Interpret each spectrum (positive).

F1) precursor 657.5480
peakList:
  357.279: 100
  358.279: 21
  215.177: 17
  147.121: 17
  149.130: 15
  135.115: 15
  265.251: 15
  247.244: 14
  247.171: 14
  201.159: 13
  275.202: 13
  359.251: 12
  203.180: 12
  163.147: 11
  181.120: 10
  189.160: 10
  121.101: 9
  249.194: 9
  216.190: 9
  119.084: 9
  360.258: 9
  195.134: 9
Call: Ion formula C42H73O5+; adduct and structure open. This scan alone may not settle the call. RT 908 s.
Peak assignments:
- m/z 121.101 C9H13+
- m/z 203.180 C15H23+
- m/z 247.171 C16H23O2+
- m/z 247.244 C18H31+
- m/z 265.251 C18H33O+
- m/z 275.202 C18H27O2+
- m/z 357.279 C24H37O2+
Possible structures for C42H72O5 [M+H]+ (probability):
- CCCCCCCCC=CCCCCCCCC(=O)OC1CCC2(C)C(CCC3C2CC(O)C2(C)C(C(C)CCC(=O)O)CCC32)C1: 16%
- CCCCCCCCC=CCCCCCCCC(=O)OC1CCC2(C)C(C1)CC(O)C1C2CCC2(C)C(C(C)CCC(=O)O)CCC12 (in silico): 9%
- CCCCCCCCC=CCCCCCCCC(=O)OC1CC2CC(O)CCC2(C)C2CCC3(C)C(C(C)CCC(=O)O)CCC3C12: 5%
- other: 70%

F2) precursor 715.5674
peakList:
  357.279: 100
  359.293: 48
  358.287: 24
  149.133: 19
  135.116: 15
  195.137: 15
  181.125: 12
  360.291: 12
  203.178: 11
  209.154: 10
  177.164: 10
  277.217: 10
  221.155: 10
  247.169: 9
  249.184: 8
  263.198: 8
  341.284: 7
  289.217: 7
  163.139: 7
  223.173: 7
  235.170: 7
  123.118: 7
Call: Best ion formula, uncertain: C48H75O4+. This ion alone may not settle the call. RT 908 s.
Peak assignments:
- m/z 149.133 C11H17+
- m/z 177.164 C13H21+
- m/z 195.137 C12H19O2+
- m/z 209.154 C13H21O2+
- m/z 221.155 C14H21O2+
- m/z 235.170 C15H23O2+
- m/z 247.169 C16H23O2+
- m/z 249.184 C16H25O2+
- m/z 277.217 C18H29O2+
- m/z 289.217 C19H29O2+
- m/z 341.284 C24H37O+
- m/z 357.279 C24H37O2+
- m/z 358.287 C24H38O2+•
- m/z 359.293 C24H39O2+

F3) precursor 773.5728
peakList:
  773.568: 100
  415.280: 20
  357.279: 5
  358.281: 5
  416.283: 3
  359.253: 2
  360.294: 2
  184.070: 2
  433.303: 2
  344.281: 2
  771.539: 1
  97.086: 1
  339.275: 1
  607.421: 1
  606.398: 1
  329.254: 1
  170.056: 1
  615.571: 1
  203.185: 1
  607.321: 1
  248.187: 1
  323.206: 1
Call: Likely formula C48H78O6 ([M+Na]+, ion C48H78NaO6+). This ion alone may not settle the call. RT 911 s.
Peak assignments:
- m/z 415.280 C24H40NaO4+
- m/z 773.568 C48H78NaO6+ (precursor)

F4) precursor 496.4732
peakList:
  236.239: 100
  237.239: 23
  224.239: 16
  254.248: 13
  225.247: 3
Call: Likely the lipid Cer 31:1;O2 (C31H61NO3, [M+H]+). RT 912 s.
Peak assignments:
- m/z 236.239 C16H30N+
- m/z 254.248 C16H32NO+

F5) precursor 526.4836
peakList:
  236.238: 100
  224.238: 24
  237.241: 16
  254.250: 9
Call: Best ion formula, uncertain: C32H64NO4+. RT 912 s.
Peak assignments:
- m/z 224.238 C15H30N+
- m/z 236.238 C16H30N+

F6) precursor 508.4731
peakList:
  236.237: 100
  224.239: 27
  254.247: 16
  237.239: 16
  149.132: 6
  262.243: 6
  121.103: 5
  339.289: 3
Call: Likely the lipid Cer 32:2;O2 (C32H61NO3, [M+H]+). RT 913 s.
Peak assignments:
- m/z 149.132 C11H17+
- m/z 224.239 C15H30N+
- m/z 236.237 C16H30N+
- m/z 254.247 C16H32NO+

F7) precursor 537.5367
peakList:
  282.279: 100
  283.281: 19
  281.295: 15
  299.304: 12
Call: Tentatively N-[2-(hexadecanoylamino)ethyl]hexadecanamide, CCCCCCCCCCCCCCCC(=O)NCCNC(=O)CCCCCCCCCCCCCCC or a related isomer (C34H68N2O2, [M+H]+). RT 913 s.
Peak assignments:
- m/z 281.295 C18H37N2+
- m/z 282.279 C18H36NO+
- m/z 299.304 C18H39N2O+
Possible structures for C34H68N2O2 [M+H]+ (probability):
- N-[2-(hexadecanoylamino)ethyl]hexadecanamide, CCCCCCCCCCCCCCCC(=O)NCCNC(=O)CCCCCCCCCCCCCCC: 50%
- other: 50%

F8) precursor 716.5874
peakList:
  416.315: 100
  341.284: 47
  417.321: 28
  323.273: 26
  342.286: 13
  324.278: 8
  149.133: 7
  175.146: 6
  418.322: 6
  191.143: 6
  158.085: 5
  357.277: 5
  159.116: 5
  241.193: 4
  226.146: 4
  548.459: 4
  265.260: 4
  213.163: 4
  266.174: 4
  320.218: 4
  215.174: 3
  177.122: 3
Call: Likely formula C44H77NO6 ([M+H]+, ion C44H78NO6+). Class: Steroids and steroid derivatives. RT 914 s.
Peak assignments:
- m/z 149.133 C11H17+
- m/z 159.116 C12H15+
- m/z 191.143 C13H19O+
- m/z 323.273 C24H35+
- m/z 341.284 C24H37O+
- m/z 416.315 C26H42NO3+
Possible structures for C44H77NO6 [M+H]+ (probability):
- CCCCCCC(O)CCCCCCCCCCC(=O)OC1CCC2(C)C(CCC3C2CCC2(C)C(C(C)CCC(=O)NCC(=O)O)CCC32)C1 (in silico): 17%
- other: 83%

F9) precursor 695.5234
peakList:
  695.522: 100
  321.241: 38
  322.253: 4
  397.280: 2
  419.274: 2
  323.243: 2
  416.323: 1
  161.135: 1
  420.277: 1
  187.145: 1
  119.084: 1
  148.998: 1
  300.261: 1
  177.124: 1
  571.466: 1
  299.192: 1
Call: Tentatively CCCCCCCCC=CCCCCCCCC(=O)OC1CCC2(C)C(C1)CC(O)C1C2CC(O)C2(C)C(C(C)CCC(=O)O)CCC12 or a related isomer (C42H72O6, [M+Na]+). This ion alone may not settle the call. RT 915 s.

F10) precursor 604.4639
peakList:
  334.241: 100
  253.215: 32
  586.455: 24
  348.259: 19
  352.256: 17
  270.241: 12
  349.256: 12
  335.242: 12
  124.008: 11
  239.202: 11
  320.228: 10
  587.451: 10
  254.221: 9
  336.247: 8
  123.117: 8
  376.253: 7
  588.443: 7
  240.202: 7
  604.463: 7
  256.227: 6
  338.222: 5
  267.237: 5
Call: Best ion formula, uncertain: C33H66NO6S+. Class: Fatty Acyls. RT 915 s.
Peak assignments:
- m/z 123.117 C9H15+
- m/z 239.202 C15H27O2+
- m/z 253.215 C16H29O2+
- m/z 256.227 C15H30NO2+
- m/z 320.228 C16H34NO3S+
- m/z 334.241 C17H36NO3S+
- m/z 348.259 C18H38NO3S+
- m/z 376.253 C19H38NO4S+
- m/z 604.463 C33H66NO6S+ (precursor)

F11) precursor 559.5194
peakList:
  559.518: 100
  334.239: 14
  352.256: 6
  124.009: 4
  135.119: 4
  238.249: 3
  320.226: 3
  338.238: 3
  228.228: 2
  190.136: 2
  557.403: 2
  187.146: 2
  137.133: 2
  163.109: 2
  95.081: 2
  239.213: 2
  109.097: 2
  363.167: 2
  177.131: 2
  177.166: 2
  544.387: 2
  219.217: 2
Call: Ion formula C34H68N2NaO2+; adduct and structure open. This ion alone may not settle the call. RT 916 s.

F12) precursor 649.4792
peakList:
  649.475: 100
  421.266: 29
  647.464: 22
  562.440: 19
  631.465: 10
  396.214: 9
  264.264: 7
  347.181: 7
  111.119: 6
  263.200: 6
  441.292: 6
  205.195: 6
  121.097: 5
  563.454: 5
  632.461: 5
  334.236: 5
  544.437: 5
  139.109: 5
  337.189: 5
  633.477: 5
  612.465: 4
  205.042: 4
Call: Neutral losses: H2O to 631.465. Fragments with one fitting formula: 121.097 C4H13N2O2+. No formula scored well. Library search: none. RT 916 s.

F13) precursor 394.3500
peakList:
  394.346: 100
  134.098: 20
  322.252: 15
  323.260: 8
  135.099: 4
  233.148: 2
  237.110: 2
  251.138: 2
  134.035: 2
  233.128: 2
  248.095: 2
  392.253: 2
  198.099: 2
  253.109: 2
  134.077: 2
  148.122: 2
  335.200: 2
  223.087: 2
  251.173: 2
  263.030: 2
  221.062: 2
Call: Ion formula C28H44N+; adduct and structure open. This scan alone may not settle the call. RT 917 s.

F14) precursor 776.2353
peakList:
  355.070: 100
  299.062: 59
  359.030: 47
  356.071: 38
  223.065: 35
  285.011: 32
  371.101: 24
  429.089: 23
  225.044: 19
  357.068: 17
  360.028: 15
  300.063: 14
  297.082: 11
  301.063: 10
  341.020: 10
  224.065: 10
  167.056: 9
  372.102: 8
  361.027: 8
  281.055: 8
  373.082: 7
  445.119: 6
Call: Reads as siloxane background ion. RT 924 s.

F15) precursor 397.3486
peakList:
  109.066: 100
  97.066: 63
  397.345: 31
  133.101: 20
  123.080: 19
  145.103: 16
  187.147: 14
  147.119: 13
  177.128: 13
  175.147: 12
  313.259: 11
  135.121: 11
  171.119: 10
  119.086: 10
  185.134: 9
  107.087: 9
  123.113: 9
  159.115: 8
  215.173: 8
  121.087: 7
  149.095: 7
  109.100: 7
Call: Best ion formula, uncertain: C28H45O+. This scan alone may not settle the call. RT 926 s.
Peak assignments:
- m/z 109.066 C7H9O+
- m/z 119.086 C9H11+
- m/z 123.080 C8H11O+
- m/z 133.101 C10H13+
- m/z 175.147 C13H19+
- m/z 177.128 C12H17O+
- m/z 187.147 C14H19+
Possible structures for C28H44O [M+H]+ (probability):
- C=CC(C)CCCC(C)C1CCC2C3CCC4=CC(=O)CCC4(C)C3CCC12C: 10%
- CC(C)=C(C)CCC(C)C1CCC2C3CCC4=CC(=O)CCC4(C)C3CCC12C: 8%
- Ergosta-4,24(28)-dien-3-one, C=C(CCC(C)C1CCC2C3CCC4=CC(=O)CCC4(C)C3CCC12C)C(C)C: 6%
- C=C(C)C(C)CCC(C)C1CCC2C3CCC4=CC(=O)CCC4(C)C3CCC12C: 5%
- CC(C)C(C)C=CC(C)C1CCC2C3CCC4=CC(=O)CCC4(C)C3CCC12C: 4%
- other: 67%

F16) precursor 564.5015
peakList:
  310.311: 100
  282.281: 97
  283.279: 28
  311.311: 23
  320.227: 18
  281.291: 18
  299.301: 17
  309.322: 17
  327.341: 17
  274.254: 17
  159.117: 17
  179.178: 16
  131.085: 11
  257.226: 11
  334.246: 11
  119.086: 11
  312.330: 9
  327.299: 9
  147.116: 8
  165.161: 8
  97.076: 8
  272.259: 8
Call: Best ion formula, uncertain: C35H66NO4+. This scan alone may not settle the call. RT 928 s.
Peak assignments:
- m/z 119.086 C9H11+
- m/z 131.085 C10H11+
- m/z 147.116 C11H15+
- m/z 159.117 C12H15+
- m/z 179.178 C13H23+
- m/z 257.226 C19H29+
- m/z 272.259 C16H34NO2+
- m/z 274.254 C19H32N+
- m/z 282.281 C18H36NO+
- m/z 310.311 C20H40NO+

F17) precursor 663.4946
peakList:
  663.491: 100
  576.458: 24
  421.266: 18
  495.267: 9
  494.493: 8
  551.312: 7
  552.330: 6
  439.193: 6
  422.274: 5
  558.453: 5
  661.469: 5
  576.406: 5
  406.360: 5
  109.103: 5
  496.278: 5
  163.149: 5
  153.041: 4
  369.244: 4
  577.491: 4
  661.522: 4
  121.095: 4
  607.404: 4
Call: Likely formula C36H68N2O7 ([M+Na]+, ion C36H68N2NaO7+). This scan alone may not settle the call. RT 929 s.
Peak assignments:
- m/z 153.041 C7H7NO3+•
- m/z 163.149 C12H19+
- m/z 421.266 C21H38N2NaO5+
- m/z 494.493 C32H64NO2+
- m/z 576.458 C33H63NNaO5+ (loss of C3H5NO2)
- m/z 577.491 C33H66N2NaO4+ (loss of C3H2O3)
- m/z 663.491 C36H68N2NaO7+ (precursor)
Possible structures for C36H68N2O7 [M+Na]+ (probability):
- CC(C)CCCCCCCCCCCC(=O)OC(CCCCCCCCCCC(C)C)CC(=O)NCC(=O)NC(CO)C(=O)O: 21%
- Topostin D (D640), CCCCCCCCCCCCCC(CC(=O)NCC(=O)NC(CO)C(=O)O)OC(=O)CCCCCCCCCCCC(C)C: 4%
- other: 75%

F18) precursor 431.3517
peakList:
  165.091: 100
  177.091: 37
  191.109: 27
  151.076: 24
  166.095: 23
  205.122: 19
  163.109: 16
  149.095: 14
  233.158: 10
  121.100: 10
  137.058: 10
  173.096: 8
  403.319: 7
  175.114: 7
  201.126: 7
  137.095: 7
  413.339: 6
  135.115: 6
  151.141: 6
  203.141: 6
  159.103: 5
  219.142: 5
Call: Best ion formula, uncertain: C28H47O3+. This scan alone may not settle the call. RT 930 s.
Peak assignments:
- m/z 151.076 C9H11O2+
- m/z 165.091 C10H13O2+
- m/z 173.096 C12H13O+
- m/z 177.091 C11H13O2+
- m/z 205.122 C13H17O2+
- m/z 403.319 C26H43O3+ (loss of C2H4)

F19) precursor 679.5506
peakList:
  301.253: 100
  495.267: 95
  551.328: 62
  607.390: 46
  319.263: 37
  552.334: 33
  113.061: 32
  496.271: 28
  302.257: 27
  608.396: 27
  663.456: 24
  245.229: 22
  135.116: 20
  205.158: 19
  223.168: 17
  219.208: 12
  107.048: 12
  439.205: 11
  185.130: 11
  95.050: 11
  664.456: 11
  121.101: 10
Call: Fragments with one fitting formula: 121.101 C9H13+, 95.050 C6H7O+. No formula scored well. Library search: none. RT 939 s.

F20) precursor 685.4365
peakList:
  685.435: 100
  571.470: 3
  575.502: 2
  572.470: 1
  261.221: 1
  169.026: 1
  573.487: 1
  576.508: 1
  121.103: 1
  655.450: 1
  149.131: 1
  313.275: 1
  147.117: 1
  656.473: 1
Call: Ion formula C42H63NaO4P+; adduct and structure open. This ion alone may not settle the call. RT 940 s.

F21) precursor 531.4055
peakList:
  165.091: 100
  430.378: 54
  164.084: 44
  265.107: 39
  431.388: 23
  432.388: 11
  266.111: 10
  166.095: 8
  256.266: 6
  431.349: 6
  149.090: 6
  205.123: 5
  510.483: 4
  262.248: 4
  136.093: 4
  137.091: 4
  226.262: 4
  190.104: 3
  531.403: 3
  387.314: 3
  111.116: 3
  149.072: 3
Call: Likely vitamin e succinate, Cc1c(C)c2c(c(C)c1OC(=O)CCC(=O)O)CCC(C)(CCCC(C)CCCC(C)CCCC(C)C)O2 or a close isomer (C33H54O5, [M+H]+). Class: Prenol lipids. RT 943 s.
Peak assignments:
- m/z 164.084 C10H12O2+•
- m/z 165.091 C10H13O2+
- m/z 205.123 C13H17O2+
- m/z 265.107 C14H17O5+
- m/z 431.388 C29H51O2+
- m/z 531.403 C33H55O5+ (precursor)
Possible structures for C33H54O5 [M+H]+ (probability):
- vitamin e succinate, Cc1c(C)c2c(c(C)c1OC(=O)CCC(=O)O)CCC(C)(CCCC(C)CCCC(C)CCCC(C)C)O2: 89%
- other: 11%

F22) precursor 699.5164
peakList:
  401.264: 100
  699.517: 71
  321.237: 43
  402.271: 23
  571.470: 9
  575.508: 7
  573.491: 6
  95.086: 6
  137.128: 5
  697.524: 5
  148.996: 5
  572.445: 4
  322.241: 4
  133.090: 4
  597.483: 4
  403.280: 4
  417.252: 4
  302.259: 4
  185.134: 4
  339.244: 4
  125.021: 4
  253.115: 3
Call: Best ion formula, uncertain: C41H72NaO7+. This scan alone may not settle the call. RT 944 s.
Peak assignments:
- m/z 95.086 C7H11+
- m/z 401.264 C23H38NaO4+
- m/z 573.491 C37H65O4+
- m/z 575.508 C37H67O4+
- m/z 699.517 C41H72NaO7+ (precursor)

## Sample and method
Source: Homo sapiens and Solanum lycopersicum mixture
MS platform: maXis
Preparation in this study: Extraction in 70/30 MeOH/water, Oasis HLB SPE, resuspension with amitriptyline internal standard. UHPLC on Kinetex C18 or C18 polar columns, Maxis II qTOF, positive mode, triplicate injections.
This injection: serum percent: 0; material: mixture of human serum (NIST SRM 1950), human fecal extracts and tomato seedling extract; extract: 70/30 methanol/water, SPE Oasis HLB
Dataset: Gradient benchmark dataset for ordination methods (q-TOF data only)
